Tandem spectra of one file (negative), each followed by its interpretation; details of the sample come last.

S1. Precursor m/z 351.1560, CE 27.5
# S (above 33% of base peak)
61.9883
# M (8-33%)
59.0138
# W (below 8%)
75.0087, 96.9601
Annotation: Small ions: 59.0138 C2H3O2-. Candidate ion formulas, none certain: C17H23N2O6-, score 0.70. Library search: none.

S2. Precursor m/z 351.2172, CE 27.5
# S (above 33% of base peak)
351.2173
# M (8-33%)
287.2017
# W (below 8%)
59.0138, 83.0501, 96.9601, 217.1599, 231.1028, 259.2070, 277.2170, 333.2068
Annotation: Ion formula C20H31O5-; adduct and structure open.

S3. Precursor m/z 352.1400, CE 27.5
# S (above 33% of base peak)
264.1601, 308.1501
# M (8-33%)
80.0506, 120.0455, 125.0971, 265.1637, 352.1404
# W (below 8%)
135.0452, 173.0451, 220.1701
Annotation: Likely formula C17H23NO7 ([M-H]-, ion C17H22NO7-).

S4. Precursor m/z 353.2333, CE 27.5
# S (above 33% of base peak)
251.2014, 353.2332 [C20H33O5- (precursor)]
# M (8-33%)
101.0610 [C5H9O2-], 135.0452 [C8H7O2-], 139.1131 [C9H15O-], 169.1234 [C10H17O2-], 173.0457 [C7H9O5-], 179.0345, 183.1390 [C11H19O2-], 309.2438 [C19H33O3- (CO2 lost)]
Annotation: Ion formula C20H33O5-; adduct and structure open.

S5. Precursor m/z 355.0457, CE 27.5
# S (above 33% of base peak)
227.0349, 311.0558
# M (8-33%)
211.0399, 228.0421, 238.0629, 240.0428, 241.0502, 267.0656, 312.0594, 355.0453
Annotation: Likely formula C18H12O8 ([M-H]-, ion C18H11O8-).

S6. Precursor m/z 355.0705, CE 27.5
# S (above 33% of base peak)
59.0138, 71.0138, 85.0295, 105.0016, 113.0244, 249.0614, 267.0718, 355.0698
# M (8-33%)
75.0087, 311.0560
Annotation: Small ions: 113.0244 C5H5O3-, 85.0295 C4H5O2-, 75.0087 C2H3O3-, 71.0138 C3H3O2-, 59.0138 C2H3O2-. Possible markers: 113.0244 (hexuronic acid or hexose fragment). No confident formula. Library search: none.

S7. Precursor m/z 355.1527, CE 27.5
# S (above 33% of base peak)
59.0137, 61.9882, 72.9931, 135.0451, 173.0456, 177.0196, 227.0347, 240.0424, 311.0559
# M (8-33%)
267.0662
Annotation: Small ions: 72.9931 C2HO3-, 59.0137 C2H3O2-. No confident formula. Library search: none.

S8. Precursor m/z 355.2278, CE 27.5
# S (above 33% of base peak)
163.1127 [C11H15O-], 177.0919 [C11H13O2-], 179.1077 [C11H15O2-], 298.1571, 337.2171, 340.2039, 355.2279 [C23H31O3- (precursor)]
# M (8-33%)
135.0453 [C8H7O2-], 164.0843 [C10H12O2-•], 178.0998 [C11H14O2-•]
Annotation: Likely formula C23H32O3 ([M-H]-, ion C23H31O3-).

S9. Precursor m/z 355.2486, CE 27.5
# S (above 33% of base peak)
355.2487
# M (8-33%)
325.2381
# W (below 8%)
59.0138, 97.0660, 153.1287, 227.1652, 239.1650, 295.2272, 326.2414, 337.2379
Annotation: Ion formula C20H35O5-; adduct and structure open.

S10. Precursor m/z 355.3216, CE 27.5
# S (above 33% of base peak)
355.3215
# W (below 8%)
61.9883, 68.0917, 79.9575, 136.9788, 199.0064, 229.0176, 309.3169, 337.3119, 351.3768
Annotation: Ion formula C22H43O3-; adduct and structure open.

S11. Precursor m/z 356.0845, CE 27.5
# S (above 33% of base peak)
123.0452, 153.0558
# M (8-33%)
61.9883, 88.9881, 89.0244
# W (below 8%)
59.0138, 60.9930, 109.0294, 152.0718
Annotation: Small ions: 153.0558 C8H9O3-, 152.0718 C8H10NO2-, 123.0452 C7H7O2-, 89.0244 C3H5O3-. Candidate ion formulas, none certain: C12H22NO7S2-, score 0.48. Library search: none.

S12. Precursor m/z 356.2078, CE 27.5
# S (above 33% of base peak)
61.9883
# W (below 8%)
56.1205, 63.3924, 70.3800, 74.4222, 74.4266, 83.0139 [C4H3O2-], 121.0292, 124.1721, 238.3234
Annotation: Ion formula C18H30NO6-; adduct and structure open.

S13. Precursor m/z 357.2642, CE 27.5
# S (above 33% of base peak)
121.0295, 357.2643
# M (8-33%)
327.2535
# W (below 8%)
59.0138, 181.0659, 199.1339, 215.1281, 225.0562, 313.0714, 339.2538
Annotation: Small ions: 121.0295 C7H5O2-, 59.0138 C2H3O2-. No confident formula. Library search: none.

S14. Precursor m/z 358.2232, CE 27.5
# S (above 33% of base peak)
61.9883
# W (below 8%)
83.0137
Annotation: Best ion formula, uncertain: C18H32NO6-.

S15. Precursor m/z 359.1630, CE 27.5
# S (above 33% of base peak)
59.0137 [C2H3O2-], 69.9699, 161.0246 [C9H5O3-], 199.1343 [C11H19O3-], 217.1086 [C10H17O5-], 233.1174, 251.1289 [C14H19O4-], 305.1758
# M (8-33%)
61.9882, 287.1644
Annotation: Best ion formula, uncertain: C18H28ClO5-.

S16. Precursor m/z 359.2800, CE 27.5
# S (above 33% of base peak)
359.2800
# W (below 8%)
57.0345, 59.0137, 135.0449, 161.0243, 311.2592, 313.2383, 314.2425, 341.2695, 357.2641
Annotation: Likely formula C20H40O5 ([M-H]-, ion C20H39O5-).

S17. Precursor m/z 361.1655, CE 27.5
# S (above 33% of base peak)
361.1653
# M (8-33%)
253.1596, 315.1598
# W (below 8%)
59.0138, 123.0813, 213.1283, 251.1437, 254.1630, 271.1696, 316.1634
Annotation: Ion formula C20H25O6-; adduct and structure open.

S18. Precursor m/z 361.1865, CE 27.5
# S (above 33% of base peak)
59.0138 [C2H3O2-], 209.1181 [C12H17O3-]
# M (8-33%)
210.1219
# W (below 8%)
71.0139, 83.0502, 227.1286, 274.1079, 361.1837
Annotation: Best ion formula, uncertain: C17H29O8-.

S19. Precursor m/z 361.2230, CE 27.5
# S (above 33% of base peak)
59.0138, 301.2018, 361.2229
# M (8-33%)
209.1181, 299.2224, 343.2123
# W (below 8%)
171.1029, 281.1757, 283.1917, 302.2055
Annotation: Ion formula C18H33O7-; adduct and structure open.

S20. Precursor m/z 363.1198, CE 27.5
# S (above 33% of base peak)
82.0298 [C4H4NO-], 164.0354 [C8H6NO3-], 287.1035, 331.0932
# M (8-33%)
59.0138 [C2H3O2-], 113.0607 [C6H9O2-], 136.0405 [C7H6NO2-], 194.0458 [C9H8NO4-], 196.0615 [C9H10NO4-], 267.0722
Annotation: Likely formula C17H20N2O7 ([M-H]-, ion C17H19N2O7-).

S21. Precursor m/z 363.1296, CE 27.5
# S (above 33% of base peak)
59.0137 [C2H3O2-], 85.0295 [C4H5O2-], 113.0245 [C5H5O3-], 113.0609 [C6H9O2-], 249.0612, 267.0720, 363.1292 [C15H23O10- (precursor)]
# M (8-33%)
71.0138 [C3H3O2-], 75.0087 [C2H3O3-], 99.0089 [C4H3O3-]
Annotation: Ion formula C15H23O10-; adduct and structure open.

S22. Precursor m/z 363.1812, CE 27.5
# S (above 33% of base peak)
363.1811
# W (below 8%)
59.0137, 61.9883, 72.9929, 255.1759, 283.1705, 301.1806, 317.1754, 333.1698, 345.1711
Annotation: Ion formula C20H27O6-; adduct and structure open.

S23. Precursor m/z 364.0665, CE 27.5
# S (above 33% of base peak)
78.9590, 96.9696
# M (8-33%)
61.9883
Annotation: No confident formula. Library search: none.

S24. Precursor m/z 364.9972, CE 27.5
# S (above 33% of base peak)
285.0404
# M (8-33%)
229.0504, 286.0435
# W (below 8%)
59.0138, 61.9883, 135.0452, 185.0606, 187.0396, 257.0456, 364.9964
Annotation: Likely formula C15H10O9S ([M-H]-, ion C15H9O9S-).

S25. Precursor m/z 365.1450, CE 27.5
# S (above 33% of base peak)
57.0345 [C3H5O-], 59.0138 [C2H3O2-], 99.0452 [C5H7O2-], 221.1028
# M (8-33%)
71.0138 [C3H3O2-], 101.0244 [C4H5O3-], 125.0244 [C6H5O3-]
# W (below 8%)
85.0295 [C4H5O2-], 161.0453 [C6H9O5-], 365.1457 [C15H25O10- (precursor)]
Annotation: [M-H]- of C15H26O10; a weak lead is CC(C)OC1OC(COC(=O)CC(C)(O)CC(=O)O)C(O)C(O)C1O or something close to it. Likely class: Saccharolipids.
Chance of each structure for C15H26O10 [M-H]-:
0.26 CC(C)OC1OC(COC(=O)CC(C)(O)CC(=O)O)C(O)C(O)C1O
0.08 CC(C)OC1OC(CO)C(OC(=O)CC(C)(O)CC(=O)O)C(O)C1O
0.66 something else

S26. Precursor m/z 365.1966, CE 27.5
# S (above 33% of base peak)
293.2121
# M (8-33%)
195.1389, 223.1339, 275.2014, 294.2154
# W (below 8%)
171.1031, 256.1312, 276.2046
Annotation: Likely formula C20H30O6 ([M-H]-, ion C20H29O6-).

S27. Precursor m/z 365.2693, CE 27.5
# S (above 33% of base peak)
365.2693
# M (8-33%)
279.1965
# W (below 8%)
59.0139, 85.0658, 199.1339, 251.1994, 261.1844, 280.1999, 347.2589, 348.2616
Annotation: Ion formula C22H37O4-; adduct and structure open.

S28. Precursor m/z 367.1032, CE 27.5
# S (above 33% of base peak)
173.0454 [C7H9O5- from *C1CC(O)(C(=O)O)CC(O)C1O]
# M (8-33%)
93.0346 [C6H5O-], 134.0374 [C8H6O2-•], 193.0505 [C10H9O4- from *OC(=O)C=Cc1ccc(O)c(OC)c1]
# W (below 8%)
59.0138 [C2H3O2- acetate or sugar cross-ring ion], 67.0189 [C4H3O-], 111.0453 [C6H7O2-], 135.0457 [C8H7O2-], 137.0244 [C7H5O3-], 174.0486
Annotation: Likely 3-O-Feruloylquinic acid, COc1cc(C=CC(=O)OC2CC(O)(C(=O)O)CC(O)C2O)ccc1O (C17H20O9, [M-H]-).
Chance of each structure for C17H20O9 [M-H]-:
0.75 3-O-Feruloylquinic acid, COc1cc(C=CC(=O)OC2CC(O)(C(=O)O)CC(O)C2O)ccc1O
0.09 4-Feruloylquinic acid, COc1cc(C=CC(=O)OC2C(O)CC(O)(C(=O)O)CC2O)ccc1O
0.16 something else

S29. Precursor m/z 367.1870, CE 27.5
# S (above 33% of base peak)
61.9883
# W (below 8%)
59.0137 [C2H3O2-], 70.0486, 194.7928, 307.1933
Annotation: Best ion formula, uncertain: C18H27N2O6-.

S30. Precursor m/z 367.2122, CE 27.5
# S (above 33% of base peak)
59.0138 [C2H3O2-], 293.2123 [C18H29O3- (C2H2O3 lost)]
# W (below 8%)
61.9880, 113.0971 [C7H13O-], 294.2151, 333.0612
Annotation: Best ion formula, uncertain: C20H31O6-.

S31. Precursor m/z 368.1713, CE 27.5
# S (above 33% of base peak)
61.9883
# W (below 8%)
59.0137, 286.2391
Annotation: Best ion formula, uncertain: C18H26NO7-.

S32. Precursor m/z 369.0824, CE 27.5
# S (above 33% of base peak)
115.0037 [C4H3O4-], 175.0248 [C6H7O6-], 251.0558
# M (8-33%)
61.9883, 87.0086 [C3H3O3-], 148.0531 [C9H8O2-•], 162.0321 [C9H6O3-•], 174.0169 [C6H6O6-•], 177.0555 [C10H9O3-], 207.0662 [C11H11O4-]
Annotation: Best ion formula, uncertain: C16H17O10-.

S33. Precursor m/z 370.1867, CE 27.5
# S (above 33% of base peak)
61.9883
# W (below 8%)
83.0137 [C4H3O2-]
Annotation: Best ion formula, uncertain: C18H28NO7-.

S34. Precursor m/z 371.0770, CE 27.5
# S (above 33% of base peak)
121.0295 [C7H5O2-]
# M (8-33%)
179.0349 [C9H7O4-], 371.0770 [C19H15O8- (precursor)]
# W (below 8%)
61.9883, 83.0139 [C4H3O2-], 87.0087 [C3H3O3-], 122.0329, 187.0763, 214.0632, 274.0849
Annotation: Likely formula C19H16O8 ([M-H]-, ion C19H15O8-).

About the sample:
Organism listed for the study: Canna indica
Mass spectrometer: Q Exactive
Title: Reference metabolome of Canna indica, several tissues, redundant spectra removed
